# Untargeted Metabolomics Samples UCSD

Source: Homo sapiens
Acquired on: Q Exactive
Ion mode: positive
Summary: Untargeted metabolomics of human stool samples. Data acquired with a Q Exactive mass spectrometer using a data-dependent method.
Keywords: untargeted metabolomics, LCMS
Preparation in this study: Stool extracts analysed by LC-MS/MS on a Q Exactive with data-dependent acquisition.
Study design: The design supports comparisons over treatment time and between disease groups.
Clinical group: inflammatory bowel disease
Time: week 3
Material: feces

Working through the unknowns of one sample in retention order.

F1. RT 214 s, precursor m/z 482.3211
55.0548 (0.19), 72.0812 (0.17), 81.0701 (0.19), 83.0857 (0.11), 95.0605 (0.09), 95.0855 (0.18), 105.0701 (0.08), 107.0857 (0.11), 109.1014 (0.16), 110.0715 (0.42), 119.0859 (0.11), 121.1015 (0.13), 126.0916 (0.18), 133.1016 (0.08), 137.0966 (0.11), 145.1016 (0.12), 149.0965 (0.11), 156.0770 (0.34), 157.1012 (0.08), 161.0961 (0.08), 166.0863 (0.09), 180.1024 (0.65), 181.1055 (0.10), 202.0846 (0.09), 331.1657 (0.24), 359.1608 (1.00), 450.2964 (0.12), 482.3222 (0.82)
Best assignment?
Losses from the precursor: CH4O to 450.2964. Fragments with one fitting formula: 157.1012 C12H13+, 156.0770 C6H10N3O2+, 149.0965 C10H13O+, 145.1016 C11H13+, 137.0966 C9H13O+, 133.1016 C10H13+, 126.0916 C7H12NO+, 121.1015 C9H13+, 119.0859 C9H11+, 110.0715 C5H8N3+, 109.1014 C8H13+, 107.0857 C8H11+, 105.0701 C8H9+, 95.0855 C7H11+, 95.0605 C5H7N2+, 83.0857 C6H11+, 81.0701 C6H9+, 72.0812 C4H10N+, 55.0548 C4H7+.

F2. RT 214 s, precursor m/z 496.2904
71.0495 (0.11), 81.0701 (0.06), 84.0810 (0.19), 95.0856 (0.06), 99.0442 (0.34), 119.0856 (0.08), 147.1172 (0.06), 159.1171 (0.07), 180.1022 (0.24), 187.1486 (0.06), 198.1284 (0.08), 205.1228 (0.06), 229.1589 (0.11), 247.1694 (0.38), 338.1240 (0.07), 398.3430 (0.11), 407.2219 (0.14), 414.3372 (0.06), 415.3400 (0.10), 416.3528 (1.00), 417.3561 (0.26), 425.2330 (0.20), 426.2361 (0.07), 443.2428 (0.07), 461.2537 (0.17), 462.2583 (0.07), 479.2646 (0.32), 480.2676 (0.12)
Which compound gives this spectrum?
Ion formula C26H42NO8+; adduct and structure open. This scan alone may not settle the call. Estimated probability 0.96.
Peak assignments: 71.0495 C4H7O+; 81.0701 C6H9+; 95.0856 C7H11+; 99.0442 C5H7O2+; 119.0856 C9H11+; 147.1172 C11H15+; 159.1171 C12H15+; 180.1022 C10H14NO2+; 187.1486 C14H19+; 198.1284 C14H16N+; 205.1228 C13H17O2+; 229.1589 C16H21O+; 247.1694 C16H23O2+; 338.1240 C16H20NO7+; 407.2219 C26H31O4+ (loss of H11NO4); 425.2330 C26H33O5+ (loss of H9NO3); 443.2428 C26H35O6+ (loss of 2 H2O + NH3); 461.2537 C26H37O7+ (loss of H2O + NH3); 479.2646 C26H39O8+ (loss of NH3)

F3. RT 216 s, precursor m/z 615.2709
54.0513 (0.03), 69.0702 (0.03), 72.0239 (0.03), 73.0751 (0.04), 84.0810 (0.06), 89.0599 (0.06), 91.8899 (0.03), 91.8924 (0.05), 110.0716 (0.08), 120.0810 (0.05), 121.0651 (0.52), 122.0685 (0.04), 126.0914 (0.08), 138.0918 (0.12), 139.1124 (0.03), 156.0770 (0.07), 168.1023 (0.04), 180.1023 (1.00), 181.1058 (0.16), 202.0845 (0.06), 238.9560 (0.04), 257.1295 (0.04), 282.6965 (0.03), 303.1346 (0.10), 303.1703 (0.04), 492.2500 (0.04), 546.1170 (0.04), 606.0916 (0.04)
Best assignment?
Fragments with one fitting formula: 156.0770 C6H10N3O2+, 138.0918 C8H12NO+, 126.0914 C7H12NO+, 121.0651 C8H9O+, 120.0810 C8H10N+, 110.0716 C5H8N3+, 89.0599 C4H9O2+, 84.0810 C5H10N+.

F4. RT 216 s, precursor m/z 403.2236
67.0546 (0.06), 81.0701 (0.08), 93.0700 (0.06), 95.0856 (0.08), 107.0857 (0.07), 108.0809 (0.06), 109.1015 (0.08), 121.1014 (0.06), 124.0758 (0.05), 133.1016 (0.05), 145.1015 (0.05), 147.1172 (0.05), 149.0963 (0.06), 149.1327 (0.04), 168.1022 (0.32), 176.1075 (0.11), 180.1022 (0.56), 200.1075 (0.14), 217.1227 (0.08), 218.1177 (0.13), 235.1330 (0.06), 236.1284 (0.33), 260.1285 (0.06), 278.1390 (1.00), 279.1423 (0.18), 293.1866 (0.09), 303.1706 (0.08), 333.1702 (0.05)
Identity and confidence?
Likely formula C22H30N2O5 ([M+H]+, ion C22H31N2O5+). This ion alone may not settle the call. Estimated probability 0.79.
Peak assignments: 67.0546 C5H7+; 81.0701 C6H9+; 93.0700 C7H9+; 95.0856 C7H11+; 107.0857 C8H11+; 108.0809 C7H10N+; 109.1015 C8H13+; 121.1014 C9H13+; 124.0758 C7H10NO+; 133.1016 C10H13+; 145.1015 C11H13+; 147.1172 C11H15+; 149.0963 C10H13O+; 149.1327 C11H17+; 168.1022 C9H14NO2+; 176.1075 C11H14NO+; 180.1022 C10H14NO2+; 200.1075 C13H14NO+; 217.1227 C14H17O2+; 218.1177 C13H16NO2+; 235.1330 C14H19O3+; 236.1284 C13H18NO3+; 260.1285 C15H18NO3+; 278.1390 C15H20NO4+; 293.1866 C16H25N2O3+; 303.1706 C17H23N2O3+; 333.1702 C19H25O5+ (loss of C3H6N2)

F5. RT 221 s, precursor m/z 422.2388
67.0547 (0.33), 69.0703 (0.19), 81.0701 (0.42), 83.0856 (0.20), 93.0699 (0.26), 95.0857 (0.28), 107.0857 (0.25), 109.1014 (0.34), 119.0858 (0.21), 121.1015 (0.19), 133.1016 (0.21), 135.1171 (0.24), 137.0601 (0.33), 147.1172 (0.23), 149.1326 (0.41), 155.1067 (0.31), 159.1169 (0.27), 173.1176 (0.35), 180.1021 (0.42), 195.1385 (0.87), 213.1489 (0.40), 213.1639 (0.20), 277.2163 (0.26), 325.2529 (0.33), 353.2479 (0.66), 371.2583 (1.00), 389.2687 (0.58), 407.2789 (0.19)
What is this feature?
Fragments with one fitting formula: 173.1176 C9H17O3+, 159.1169 C12H15+, 155.1067 C9H15O2+, 149.1326 C11H17+, 147.1172 C11H15+, 137.0601 C8H9O2+, 135.1171 C10H15+, 133.1016 C10H13+, 121.1015 C9H13+, 119.0858 C9H11+, 109.1014 C8H13+, 107.0857 C8H11+, 95.0857 C7H11+, 93.0699 C7H9+, 83.0856 C6H11+, 81.0701 C6H9+, 69.0703 C5H9+, 67.0547 C5H7+.

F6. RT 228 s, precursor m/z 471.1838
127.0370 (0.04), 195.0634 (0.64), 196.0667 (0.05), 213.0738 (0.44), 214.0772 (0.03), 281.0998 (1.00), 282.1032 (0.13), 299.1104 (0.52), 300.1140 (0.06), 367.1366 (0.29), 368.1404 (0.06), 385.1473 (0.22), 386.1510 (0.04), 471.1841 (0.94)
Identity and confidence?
[M+Na]+ of C20H32O11, probably CC(O)CC(=O)OC(C)CC(=O)OC(C)CC(=O)OC(C)CC(=O)OC(C)CC(=O)O. Class: Carboxylic acids and derivatives. Estimated probability 0.78.
Peak assignments: 127.0370 C4H8NaO3+; 195.0634 C8H12NaO4+; 213.0738 C8H14NaO5+; 281.0998 C12H18NaO6+; 299.1104 C12H20NaO7+; 367.1366 C16H24NaO8+; 385.1473 C16H26NaO9+ (loss of C4H6O2); 471.1841 C20H32NaO11+ (precursor)
Possible structures for C20H32O11 [M+Na]+ (probability): CC(O)CC(=O)OC(C)CC(=O)OC(C)CC(=O)OC(C)CC(=O)OC(C)CC(=O)O, p=0.78; other, p=0.22

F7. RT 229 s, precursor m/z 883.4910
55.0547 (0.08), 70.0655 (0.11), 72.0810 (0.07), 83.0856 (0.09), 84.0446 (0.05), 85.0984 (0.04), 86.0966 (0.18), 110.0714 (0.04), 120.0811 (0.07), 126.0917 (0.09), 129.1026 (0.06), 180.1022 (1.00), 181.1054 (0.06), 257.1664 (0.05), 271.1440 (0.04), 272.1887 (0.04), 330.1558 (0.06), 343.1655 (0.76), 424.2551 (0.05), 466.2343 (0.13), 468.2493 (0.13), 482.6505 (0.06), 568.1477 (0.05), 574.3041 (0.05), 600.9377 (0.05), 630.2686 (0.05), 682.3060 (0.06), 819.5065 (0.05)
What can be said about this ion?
Fragments with one fitting formula: 129.1026 C6H13N2O+, 126.0917 C7H12NO+, 120.0811 C8H10N+, 86.0966 C5H12N+, 84.0446 C4H6NO+, 83.0856 C6H11+, 72.0810 C4H10N+, 70.0655 C4H8N+, 55.0547 C4H7+.

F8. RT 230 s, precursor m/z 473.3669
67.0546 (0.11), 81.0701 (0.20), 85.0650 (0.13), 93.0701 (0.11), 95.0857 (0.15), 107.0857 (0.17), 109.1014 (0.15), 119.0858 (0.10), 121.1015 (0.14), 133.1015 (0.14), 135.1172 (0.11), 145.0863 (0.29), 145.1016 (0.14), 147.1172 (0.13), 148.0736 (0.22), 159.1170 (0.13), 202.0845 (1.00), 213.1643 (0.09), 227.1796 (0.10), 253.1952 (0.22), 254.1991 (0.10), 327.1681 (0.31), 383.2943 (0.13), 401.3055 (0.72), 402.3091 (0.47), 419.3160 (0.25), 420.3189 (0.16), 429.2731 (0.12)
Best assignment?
Tentative composition C26H50NO6+. The selected precursor is its M+1 isotope peak. Estimated probability 0.64.
